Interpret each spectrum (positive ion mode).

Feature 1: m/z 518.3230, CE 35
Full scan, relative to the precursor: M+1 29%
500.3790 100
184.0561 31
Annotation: Ion formula probably C26H49NO7P+. A better scan would help confirm this. Some main peaks are unassigned, so the spectrum may be mixed. tR 4629 s.

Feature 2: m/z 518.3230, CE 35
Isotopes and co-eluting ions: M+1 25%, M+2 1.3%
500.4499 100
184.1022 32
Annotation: Ion formula probably C26H49NO7P+. A better scan would help confirm this. Some main peaks are unassigned, so the spectrum may be mixed. tR 4630 s.

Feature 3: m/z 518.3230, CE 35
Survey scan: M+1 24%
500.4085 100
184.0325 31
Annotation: Ion formula probably C26H49NO7P+. A better scan would help confirm this. Some main peaks are unassigned, so the spectrum may be mixed. tR 4632 s.

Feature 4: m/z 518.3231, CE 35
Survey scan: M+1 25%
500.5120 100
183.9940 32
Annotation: Ion formula probably C26H49NO7P+. A better scan would help confirm this. Some main peaks are unassigned, so the spectrum may be mixed. tR 4648 s.

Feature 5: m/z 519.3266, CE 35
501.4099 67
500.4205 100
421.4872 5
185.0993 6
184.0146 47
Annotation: Ion formula probably C26H49NO7P+. What was isolated is the M+1 isotope of that ion. The spectrum may be mixed. tR 4649 s.

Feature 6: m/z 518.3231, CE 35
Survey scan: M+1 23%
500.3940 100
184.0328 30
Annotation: Ion formula probably C26H49NO7P+. A better scan would help confirm this. Some main peaks are unassigned, so the spectrum may be mixed. tR 4652 s.

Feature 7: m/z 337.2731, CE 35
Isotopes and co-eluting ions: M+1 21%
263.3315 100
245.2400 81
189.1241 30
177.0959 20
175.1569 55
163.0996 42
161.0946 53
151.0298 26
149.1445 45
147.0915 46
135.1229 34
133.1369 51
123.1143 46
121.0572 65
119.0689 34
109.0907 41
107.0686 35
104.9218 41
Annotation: Ion formula probably C21H37O3+. A better scan would help confirm this. Some main peaks are unassigned, so the spectrum may be mixed. tR 4693 s.

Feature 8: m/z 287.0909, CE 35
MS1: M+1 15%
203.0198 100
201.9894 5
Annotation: Ion formula probably C16H15O5+. A better scan would help confirm this. Some main peaks are unassigned, so the spectrum may be mixed. tR 4714 s.

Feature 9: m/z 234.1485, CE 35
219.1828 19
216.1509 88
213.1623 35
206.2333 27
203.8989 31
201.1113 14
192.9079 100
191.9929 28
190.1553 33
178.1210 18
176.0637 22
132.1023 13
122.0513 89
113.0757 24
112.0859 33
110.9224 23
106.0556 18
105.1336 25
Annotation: Ion formula probably C14H20NO2+. Some main peaks are unassigned, so the spectrum may be mixed. tR 4729 s.

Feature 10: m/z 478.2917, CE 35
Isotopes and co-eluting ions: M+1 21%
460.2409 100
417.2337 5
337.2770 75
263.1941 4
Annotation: Ion formula probably C23H45NO7P+. A better scan would help confirm this. Some main peaks are unassigned, so the spectrum may be mixed. tR 4779 s.

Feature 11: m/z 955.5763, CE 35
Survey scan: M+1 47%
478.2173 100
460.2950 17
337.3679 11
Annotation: Ion formula probably C46H89N2O14P2+. This ion alone may not settle the call. tR 4780 s.

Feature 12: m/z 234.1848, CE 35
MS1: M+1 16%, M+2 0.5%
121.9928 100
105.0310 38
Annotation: Ion formula probably C15H24NO+. Some main peaks are unassigned, so the spectrum may be mixed. tR 4800 s.

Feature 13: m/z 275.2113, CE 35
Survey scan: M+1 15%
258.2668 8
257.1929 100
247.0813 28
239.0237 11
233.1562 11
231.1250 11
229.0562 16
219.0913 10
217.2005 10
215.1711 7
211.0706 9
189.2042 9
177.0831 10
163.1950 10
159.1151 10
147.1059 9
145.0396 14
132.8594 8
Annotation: Ion formula probably C17H27N2O+. This ion alone may not settle the call. Some main peaks are unassigned, so the spectrum may be mixed. tR 4806 s.

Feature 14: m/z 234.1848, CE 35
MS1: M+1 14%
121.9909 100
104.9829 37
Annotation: Ion formula probably C15H24NO+. A better scan would help confirm this. Some main peaks are unassigned, so the spectrum may be mixed. tR 4807 s.

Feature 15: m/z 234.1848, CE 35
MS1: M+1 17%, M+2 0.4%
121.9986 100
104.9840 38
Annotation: Ion formula probably C15H24NO+. A better scan would help confirm this. Some main peaks are unassigned, so the spectrum may be mixed. tR 4808 s.

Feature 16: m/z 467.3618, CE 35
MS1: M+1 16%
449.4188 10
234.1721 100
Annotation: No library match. Formula candidates: C23H52N2O5P+ (57% of fragment height). tR 4809 s.

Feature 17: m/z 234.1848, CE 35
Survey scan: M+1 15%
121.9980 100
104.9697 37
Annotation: Ion formula probably C15H24NO+. A better scan would help confirm this. Some main peaks are unassigned, so the spectrum may be mixed. tR 4810 s.

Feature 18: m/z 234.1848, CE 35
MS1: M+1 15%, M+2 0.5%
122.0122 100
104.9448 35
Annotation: Ion formula probably C15H24NO+. A better scan would help confirm this. Some main peaks are unassigned, so the spectrum may be mixed. tR 4812 s.

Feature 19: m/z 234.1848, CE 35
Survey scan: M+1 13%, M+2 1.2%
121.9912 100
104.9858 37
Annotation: Ion formula probably C15H24NO+. A better scan would help confirm this. Some main peaks are unassigned, so the spectrum may be mixed. tR 4813 s.

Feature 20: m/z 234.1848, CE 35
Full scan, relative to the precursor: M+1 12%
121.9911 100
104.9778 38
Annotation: Ion formula probably C15H24NO+. A better scan would help confirm this. Some main peaks are unassigned, so the spectrum may be mixed. tR 4815 s.

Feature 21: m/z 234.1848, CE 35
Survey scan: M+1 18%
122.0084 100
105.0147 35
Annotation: Ion formula probably C15H24NO+. A better scan would help confirm this. Some main peaks are unassigned, so the spectrum may be mixed. tR 4817 s.

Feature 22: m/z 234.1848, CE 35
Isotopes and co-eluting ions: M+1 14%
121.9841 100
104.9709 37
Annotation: Ion formula probably C15H24NO+. A better scan would help confirm this. Some main peaks are unassigned, so the spectrum may be mixed. tR 4818 s.

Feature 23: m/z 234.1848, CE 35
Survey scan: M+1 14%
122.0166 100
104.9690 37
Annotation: Ion formula probably C15H24NO+. A better scan would help confirm this. tR 4820 s.

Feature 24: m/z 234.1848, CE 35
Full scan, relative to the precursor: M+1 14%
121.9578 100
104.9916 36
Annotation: Ion formula probably C15H24NO+. A better scan would help confirm this. Some main peaks are unassigned, so the spectrum may be mixed. tR 4822 s.

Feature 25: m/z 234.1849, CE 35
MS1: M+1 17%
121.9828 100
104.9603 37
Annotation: Ion formula probably C15H24NO+. A better scan would help confirm this. Some main peaks are unassigned, so the spectrum may be mixed. tR 4823 s.

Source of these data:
Listed for the study as a whole: Petroselinum crispum, blank sample
Instrument: LTQ-FT (Thermo Fisher Scientific)
Run details: organism: Petroselinum crispum; tissue: shoot; treatment: cultivation shelf grown, 34S labeled; cultivar: Paramount
Dataset: LC-MS analysis of parsley
